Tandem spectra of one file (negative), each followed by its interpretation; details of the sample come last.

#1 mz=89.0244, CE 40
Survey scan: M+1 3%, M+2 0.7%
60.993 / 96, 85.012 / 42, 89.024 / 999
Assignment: [M-H]- of C3H6O3; a weak lead is Dihydroxyacetone, O=C(CO)CO or something close to it. A better scan would help confirm this. Estimated probability 0.57. tR 13.7 min.
Annotated peaks: 60.993 CHO3- (loss of C2H4) | 89.024 precursor
Chance of each structure for C3H6O3 [M-H]-: Dihydroxyacetone, O=C(CO)CO, p=44% | 3-methyloxirane-2,2-diol, CC1OC1(O)O, p=8% | Lactic acid, CC(O)C(=O)O, p=4% | other, p=44%

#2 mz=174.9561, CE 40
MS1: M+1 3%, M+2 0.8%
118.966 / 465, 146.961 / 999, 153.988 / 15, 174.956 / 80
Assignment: Reads as inorganic or metal-containing ion. A better scan would help confirm this. Estimated probability 0.78. tR 13.8 min.

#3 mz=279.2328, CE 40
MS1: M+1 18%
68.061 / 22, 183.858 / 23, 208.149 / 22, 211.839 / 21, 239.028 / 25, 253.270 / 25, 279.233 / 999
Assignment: Tentative composition C18H31O2-. tR 13.9 min.

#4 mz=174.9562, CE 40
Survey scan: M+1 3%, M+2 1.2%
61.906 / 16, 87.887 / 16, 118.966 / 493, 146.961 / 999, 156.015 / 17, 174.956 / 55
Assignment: Reads as inorganic or metal-containing ion. Estimated probability 0.65. tR 14.0 min.

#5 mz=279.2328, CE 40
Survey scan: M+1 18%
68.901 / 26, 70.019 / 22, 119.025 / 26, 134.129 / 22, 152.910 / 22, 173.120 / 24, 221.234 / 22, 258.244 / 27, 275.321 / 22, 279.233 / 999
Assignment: Tentative composition C18H31O2-. tR 13.6 min.

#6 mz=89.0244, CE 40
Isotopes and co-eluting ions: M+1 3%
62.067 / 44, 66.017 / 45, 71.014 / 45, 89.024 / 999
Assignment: C3H5O3-; most likely C3H6O3 as [M-H]-. No structure assigned. tR 14.0 min.

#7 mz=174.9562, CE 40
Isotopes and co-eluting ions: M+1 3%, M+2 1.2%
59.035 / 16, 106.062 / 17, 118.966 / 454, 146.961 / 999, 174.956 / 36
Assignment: Reads as inorganic or metal-containing ion. Estimated probability 0.65. tR 13.9 min.

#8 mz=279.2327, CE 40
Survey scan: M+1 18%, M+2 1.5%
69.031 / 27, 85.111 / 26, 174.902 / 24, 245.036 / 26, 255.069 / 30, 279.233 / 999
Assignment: Tentative composition C18H31O2-. tR 14.0 min.

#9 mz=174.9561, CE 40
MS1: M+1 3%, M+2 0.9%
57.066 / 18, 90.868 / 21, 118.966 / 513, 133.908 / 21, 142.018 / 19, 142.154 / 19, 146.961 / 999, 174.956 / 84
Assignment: Reads as inorganic or metal-containing ion. Estimated probability 0.65. tR 13.7 min.

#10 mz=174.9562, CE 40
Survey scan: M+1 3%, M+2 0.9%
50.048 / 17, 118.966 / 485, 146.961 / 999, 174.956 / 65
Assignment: Reads as inorganic or metal-containing ion. A better scan would help confirm this. Estimated probability 0.78. tR 13.6 min.

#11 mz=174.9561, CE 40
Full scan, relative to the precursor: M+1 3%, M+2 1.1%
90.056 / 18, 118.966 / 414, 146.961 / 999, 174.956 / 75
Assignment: Reads as inorganic or metal-containing ion. A better scan would help confirm this. Estimated probability 0.78. tR 13.8 min.

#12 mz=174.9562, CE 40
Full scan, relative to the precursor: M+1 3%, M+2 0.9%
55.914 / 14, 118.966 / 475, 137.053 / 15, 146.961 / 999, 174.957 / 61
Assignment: Reads as inorganic or metal-containing ion. Estimated probability 0.65. tR 13.9 min.

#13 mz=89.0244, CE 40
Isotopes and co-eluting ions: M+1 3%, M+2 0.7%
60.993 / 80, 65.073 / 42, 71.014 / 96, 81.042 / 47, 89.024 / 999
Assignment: [M-H]- of C3H6O3; a weak lead is Dihydroxyacetone, O=C(CO)CO or something close to it. Class: Organooxygen compounds. Estimated probability 0.61. tR 13.6 min.
Annotated peaks: 60.993 CHO3- (loss of C2H4) | 71.014 C3H3O2- (loss of H2O) | 89.024 precursor
Chance of each structure for C3H6O3 [M-H]-: Dihydroxyacetone, O=C(CO)CO, p=48% | 3-methyloxirane-2,2-diol, CC1OC1(O)O, p=9% | Lactic acid, CC(O)C(=O)O, p=4% | other, p=39%

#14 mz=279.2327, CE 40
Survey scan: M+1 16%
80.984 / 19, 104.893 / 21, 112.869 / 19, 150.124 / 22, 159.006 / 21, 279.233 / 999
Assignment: Tentative composition C18H31O2-. tR 13.7 min.

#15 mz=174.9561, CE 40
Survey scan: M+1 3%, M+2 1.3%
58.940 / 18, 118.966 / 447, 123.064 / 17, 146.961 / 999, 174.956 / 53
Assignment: Reads as inorganic or metal-containing ion. A better scan would help confirm this. Estimated probability 0.78. tR 13.6 min.

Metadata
Source: Mus musculus
MS platform: Thermo Q Exactive HF hybrid Orbitrap
Run details: method: negative mode, BEH C18; treatment: cold exposure 4 C; time: 2 days; material: brown adipose tissue; genotype: wild type
Data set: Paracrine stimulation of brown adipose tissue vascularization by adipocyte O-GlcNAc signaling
